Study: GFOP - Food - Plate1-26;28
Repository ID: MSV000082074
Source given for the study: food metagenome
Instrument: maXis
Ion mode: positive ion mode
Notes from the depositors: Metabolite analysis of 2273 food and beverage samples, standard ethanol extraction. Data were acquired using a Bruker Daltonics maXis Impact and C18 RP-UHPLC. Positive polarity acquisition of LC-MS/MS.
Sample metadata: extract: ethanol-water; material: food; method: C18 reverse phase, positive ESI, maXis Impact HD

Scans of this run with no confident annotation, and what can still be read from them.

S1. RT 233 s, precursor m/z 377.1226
119.049  12 <C8H7O+>
147.043  100 <C9H7O2+>
148.045  8
177.053  10 <C10H9O3+>
Annotation: Ion formula probably C19H21O8+. Confidence 0.62.

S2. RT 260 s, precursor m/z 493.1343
85.029  6 <C4H5O2+>
105.032  32 <C7H5O+>
123.044  6 <C7H7O2+>
127.039  5 <C6H7O3+>
129.051  5
147.043  5 <C9H7O2+>
175.039  13 <C10H7O3+>
207.064  22 <C11H11O4+>
249.072  25 <C13H13O5+>
267.082  12 <C13H15O6+>
287.054  4 <C15H11O6+>
347.075  100 <C17H15O8+>
348.079  23
Annotation: Ion formula probably C23H25O12+. This scan alone may not settle the call. Confidence 0.63.

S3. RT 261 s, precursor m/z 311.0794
92.049  6 <C6H6N+>
108.044  27 <C6H6NO+>
154.059  10 <C6H8N3O2+>
155.068  9 <C8H11O3+>
156.010  28 <C6H6NO2S+>
156.075  100 <C6H10N3O2+>
157.077  9
173.055  8 <C6H9N2O4+>
218.019  8
245.102  13 <C12H13N4O2+ (loss of H2O2S)>
311.080  16 <C12H15N4O4S+ (precursor)>
Annotation: Likely Sulfadimethoxine, COc1cc(NS(=O)(=O)c2ccc(N)cc2)nc(OC)n1 (C12H14N4O4S, [M+H]+). Likely class: Benzene and substituted derivatives. Confidence 0.78.
Candidates for C12H14N4O4S [M+H]+, with the chance of each: Sulfadimethoxine, COc1cc(NS(=O)(=O)c2ccc(N)cc2)nc(OC)n1 (0.78); sulphamoprine, COc1cc(OC)nc(NS(=O)(=O)c2ccc(N)cc2)n1 (0.09); Sulfadoxine, COc1ncnc(NS(=O)(=O)c2ccc(N)cc2)c1OC (0.05); none of these (0.08)

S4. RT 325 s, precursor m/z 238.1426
108.080  5 <C7H10N+>
109.064  9 <C7H9O+>
121.087  6
135.102  6 <C6H15O3+>
136.112  34 <C9H14N+>
137.096  6 <C9H13O+>
148.074  24 <C9H10NO+ (loss of C4H10O2)>
149.082  9
150.124  6
178.121  100 <C11H16NO+ (loss of C2H4O2)>
179.125  11
238.141  13 <C13H20NO3+ (precursor)>
Annotation: Likely formula C13H19NO3 ([M+H]+, ion C13H20NO3+). Confidence 0.85.

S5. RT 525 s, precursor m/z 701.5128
95.084  9 <C7H11+>
123.115  9 <C9H15+>
137.134  7
151.149  5
155.010  5
183.036  8
239.234  6 <C16H31O+>
263.233  10 <C18H31O+>
337.269  8 <C21H37O3+>
575.503  100 <C37H67O4+>
576.504  51
577.517  8 <C37H69O4+>
601.532  6
Annotation: [M+H]+ of C39H73O8P; a weak lead is 1-palmitoyl-2-linoleoyl-glycero-3-phosphoethanol, CCCCCC=CCC=CCCCCCCCC(=O)OC(COC(=O)CCCCCCCCCCCCCCC)COP(=O)(O)OCC or something close to it. Likely class: Glycerophospholipids. Confidence 0.54.
Candidates for C39H73O8P [M+H]+, with the chance of each: 1-palmitoyl-2-linoleoyl-glycero-3-phosphoethanol, CCCCCC=CCC=CCCCCCCCC(=O)OC(COC(=O)CCCCCCCCCCCCCCC)COP(=O)(O)OCC (0.54); CCCCCC=CCC=CCCCCCCCC(=O)OCC(COP(=O)(O)OCC)OC(=O)CCCCCCCCCCCCCCC (0.13); CCCCCC=CCC=CCCCCCCCC(=O)OC(COC(=O)C(C)CCCCCCCCCCCCC)COP(=O)(O)OCC (0.03); none of these (0.30)

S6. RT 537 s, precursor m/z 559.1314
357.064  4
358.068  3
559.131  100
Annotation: Reads as siloxane background ion. This scan alone may not settle the call. Confidence 0.93.

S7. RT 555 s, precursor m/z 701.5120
135.115  6 <C10H15+>
183.038  6
239.235  5 <C16H31O+>
263.237  5 <C18H31O+>
313.273  10 <C19H37O3+>
575.504  100 <C37H67O4+>
576.507  33
577.511  12
601.517  4 <C39H69O4+ (loss of H5O4P)>
Annotation: [M+H]+ of C39H73O8P; a weak lead is 1-palmitoyl-2-linoleoyl-glycero-3-phosphoethanol, CCCCCC=CCC=CCCCCCCCC(=O)OC(COC(=O)CCCCCCCCCCCCCCC)COP(=O)(O)OCC or something close to it. Likely class: Glycerophospholipids. Confidence 0.56.
Candidates for C39H73O8P [M+H]+, with the chance of each: 1-palmitoyl-2-linoleoyl-glycero-3-phosphoethanol, CCCCCC=CCC=CCCCCCCCC(=O)OC(COC(=O)CCCCCCCCCCCCCCC)COP(=O)(O)OCC (0.56); CCCCCC=CCC=CCCCCCCCC(=O)OCC(COP(=O)(O)OCC)OC(=O)CCCCCCCCCCCCCCC (0.13); CCCCCC=CCC=CCCCCCCCC(=O)OC(COC(=O)C(C)CCCCCCCCCCCCC)COP(=O)(O)OCC (0.03); none of these (0.28)

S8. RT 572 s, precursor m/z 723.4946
95.085  6 <C7H11+>
121.100  6 <C9H13+>
148.996  100 <C2H7NaO4P+>
149.997  7
183.040  7
263.237  8 <C18H31O+>
337.268  6
339.291  9
443.254  5
467.250  16 <C23H41NaO6P+>
575.504  30 <C37H67O4+>
576.503  19
579.523  6
595.469  8
597.485  48
598.490  22
599.493  16
601.519  69
602.529  13
623.504  7
721.477  8
723.494  61 <C39H73NaO8P+ (precursor)>
Annotation: [M+Na]+ of C39H73O8P; a weak lead is 1-palmitoyl-2-linoleoyl-glycero-3-phosphoethanol, CCCCCC=CCC=CCCCCCCCC(=O)OC(COC(=O)CCCCCCCCCCCCCCC)COP(=O)(O)OCC or something close to it. Another ion of the same compound would help confirm this. Confidence 0.54.
